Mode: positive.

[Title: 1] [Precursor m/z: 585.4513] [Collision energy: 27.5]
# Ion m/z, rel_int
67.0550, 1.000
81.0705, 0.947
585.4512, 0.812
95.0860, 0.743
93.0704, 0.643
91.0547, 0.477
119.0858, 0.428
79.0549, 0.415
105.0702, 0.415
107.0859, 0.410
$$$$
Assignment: Best ion formula, uncertain: C37H61O5+.
Peak formulas, by exact mass: 67.0550 C5H7+; 79.0549 C6H7+; 81.0705 C6H9+; 91.0547 C7H7+; 93.0704 C7H9+; 95.0860 C7H11+; 105.0702 C8H9+; 107.0859 C8H11+; 119.0858 C9H11+; 585.4512 precursor

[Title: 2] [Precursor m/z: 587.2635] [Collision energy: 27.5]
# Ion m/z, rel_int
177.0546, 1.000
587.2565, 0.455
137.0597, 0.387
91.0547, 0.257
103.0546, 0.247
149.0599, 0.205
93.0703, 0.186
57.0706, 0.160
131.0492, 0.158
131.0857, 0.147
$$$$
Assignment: Tentative formulas, best first: C35H39O8+ (score 0.66, explains 87%). Top candidate: [M+H]+ of C35H38O8. If C35H39O8+: fragment formulas: 177.0546 C10H9O3+, 149.0599 C9H9O2+, 137.0597 C8H9O2+, 131.0857 C10H11+, 131.0492 C9H7O+, 103.0546 C8H7+, 93.0703 C7H9+, 91.0547 C7H7+, 57.0706 C4H9+.

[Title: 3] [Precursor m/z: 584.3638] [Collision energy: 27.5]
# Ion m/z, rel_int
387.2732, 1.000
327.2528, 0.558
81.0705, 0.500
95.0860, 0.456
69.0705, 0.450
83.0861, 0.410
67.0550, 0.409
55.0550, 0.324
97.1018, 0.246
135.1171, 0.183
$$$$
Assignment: Best ion formula, uncertain: C27H54NO12+. Confidence 0.59.
Peak formulas, by exact mass: 55.0550 C4H7+; 67.0550 C5H7+; 69.0705 C5H9+; 81.0705 C6H9+; 83.0861 C6H11+; 95.0860 C7H11+; 97.1018 C7H13+; 135.1171 C10H15+; 327.2528 C19H35O4+

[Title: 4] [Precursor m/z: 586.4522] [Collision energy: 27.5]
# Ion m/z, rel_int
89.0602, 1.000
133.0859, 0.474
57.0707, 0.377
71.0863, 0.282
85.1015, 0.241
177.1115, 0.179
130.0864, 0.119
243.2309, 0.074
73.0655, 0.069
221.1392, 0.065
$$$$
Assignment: [M+NH4]+ of C29H60O10; a weak lead is CCCCCCCCCCCOCCOCCOCCOCCOCCOCCOCCOCCOCCO or something close to it. Class: Organooxygen compounds. Confidence 0.60.
Peak formulas, by exact mass: 57.0707 C4H9+; 71.0863 C5H11+; 73.0655 C4H9O+; 85.1015 C6H13+; 89.0602 C4H9O2+; 133.0859 C6H13O3+; 177.1115 C8H17O4+; 221.1392 C10H21O5+
Chance of each structure for C29H60O10 [M+NH4]+: CCCCCCCCCCCOCCOCCOCCOCCOCCOCCOCCOCCOCCO 0.60; other 0.40

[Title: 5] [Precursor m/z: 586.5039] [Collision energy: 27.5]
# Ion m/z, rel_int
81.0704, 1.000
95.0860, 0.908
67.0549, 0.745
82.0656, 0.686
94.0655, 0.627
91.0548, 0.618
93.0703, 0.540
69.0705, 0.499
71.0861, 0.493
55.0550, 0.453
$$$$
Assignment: Fragments with one fitting formula: 95.0860 C7H11+, 94.0655 C6H8N+, 93.0703 C7H9+, 91.0548 C7H7+, 82.0656 C5H8N+, 81.0704 C6H9+, 71.0861 C5H11+, 69.0705 C5H9+. Often a marker: 91.0548 (benzyl or tropylium); isomers are possible.

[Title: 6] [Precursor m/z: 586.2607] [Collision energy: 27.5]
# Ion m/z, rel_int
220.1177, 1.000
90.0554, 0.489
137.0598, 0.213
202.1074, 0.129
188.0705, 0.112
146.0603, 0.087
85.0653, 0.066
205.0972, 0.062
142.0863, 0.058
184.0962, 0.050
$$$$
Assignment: Fragments with one fitting formula: 142.0863 C7H12NO2+, 90.0554 C3H8NO2+, 85.0653 C5H9O+.

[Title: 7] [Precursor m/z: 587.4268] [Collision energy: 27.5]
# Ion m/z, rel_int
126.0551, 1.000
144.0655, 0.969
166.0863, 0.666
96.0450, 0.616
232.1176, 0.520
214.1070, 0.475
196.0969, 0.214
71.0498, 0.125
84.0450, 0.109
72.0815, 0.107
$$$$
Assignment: Best ion formula, uncertain: C31H59N2O8+. Confidence 0.57.
Peak formulas, by exact mass: 71.0498 C4H7O+; 72.0815 C4H10N+; 84.0450 C4H6NO+; 96.0450 C5H6NO+; 126.0551 C6H8NO2+; 144.0655 C6H10NO3+; 166.0863 C9H12NO2+; 196.0969 C10H14NO3+; 214.1070 C10H16NO4+; 232.1176 C10H18NO5+

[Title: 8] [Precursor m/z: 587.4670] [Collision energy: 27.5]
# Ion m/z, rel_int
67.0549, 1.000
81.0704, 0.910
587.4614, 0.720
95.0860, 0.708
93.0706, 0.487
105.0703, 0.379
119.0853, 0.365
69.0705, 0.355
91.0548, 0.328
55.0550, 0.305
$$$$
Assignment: Fragments with one fitting formula: 119.0853 C9H11+, 105.0703 C8H9+, 95.0860 C7H11+, 91.0548 C7H7+, 81.0704 C6H9+. Often a marker: 91.0548 (benzyl or tropylium); isomers are possible.

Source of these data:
Source given for the study: Ginkgo biloba
Mass spectrometer: Q Exactive
Title: Reference metabolome of Ginkgo biloba, several tissues, redundant spectra removed
